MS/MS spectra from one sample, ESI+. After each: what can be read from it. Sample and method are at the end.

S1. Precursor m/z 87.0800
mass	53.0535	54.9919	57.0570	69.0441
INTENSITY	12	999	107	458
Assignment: The ion is C5H11O+. A better scan would help confirm this. Much of the strong signal is not assigned to this ion. Eluted at 13.9 min.

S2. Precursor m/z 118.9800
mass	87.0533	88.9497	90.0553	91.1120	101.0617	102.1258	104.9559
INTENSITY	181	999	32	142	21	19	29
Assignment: Likely inorganic or metal-containing ion. A better scan would help confirm this. Eluted at 13.9 min.

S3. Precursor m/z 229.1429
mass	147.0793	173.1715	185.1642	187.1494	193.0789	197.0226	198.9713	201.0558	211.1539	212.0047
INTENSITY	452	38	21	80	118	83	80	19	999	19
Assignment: Ion formula probably C12H21O4+. A better scan would help confirm this. Much of the strong signal is not assigned to this ion. Eluted at 13.9 min.

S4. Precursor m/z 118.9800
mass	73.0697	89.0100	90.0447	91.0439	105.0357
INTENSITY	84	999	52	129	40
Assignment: Likely inorganic or metal-containing ion. A better scan would help confirm this. Eluted at 13.9 min.

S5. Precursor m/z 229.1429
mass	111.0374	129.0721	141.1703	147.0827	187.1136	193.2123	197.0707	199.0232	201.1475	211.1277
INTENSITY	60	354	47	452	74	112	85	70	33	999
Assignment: Ion formula probably C12H21O4+. A better scan would help confirm this. Much of the strong signal is not assigned to this ion. Eluted at 13.9 min.

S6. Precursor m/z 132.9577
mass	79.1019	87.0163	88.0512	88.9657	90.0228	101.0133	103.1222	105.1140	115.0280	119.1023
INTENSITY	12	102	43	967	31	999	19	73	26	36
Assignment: Likely inorganic or metal-containing ion. A better scan would help confirm this. Eluted at 13.9 min.

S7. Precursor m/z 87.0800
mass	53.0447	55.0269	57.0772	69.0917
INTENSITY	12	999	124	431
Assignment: The ion is C5H11O+. A better scan would help confirm this. Much of the strong signal is not assigned to this ion. Eluted at 13.9 min.

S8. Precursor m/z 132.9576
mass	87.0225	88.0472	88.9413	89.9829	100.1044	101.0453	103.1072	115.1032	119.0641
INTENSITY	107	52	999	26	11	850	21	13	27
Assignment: Likely inorganic or metal-containing ion. A better scan would help confirm this. Eluted at 13.9 min.

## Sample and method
Instrument: LTQ Orbitrap Velos (Thermo Scientific)
Preparation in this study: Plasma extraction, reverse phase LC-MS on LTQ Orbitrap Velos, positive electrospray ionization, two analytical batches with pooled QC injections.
Sample: run type: pooled QC
Project: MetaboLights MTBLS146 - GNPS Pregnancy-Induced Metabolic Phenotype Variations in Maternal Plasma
Keywords: Homo sapiens
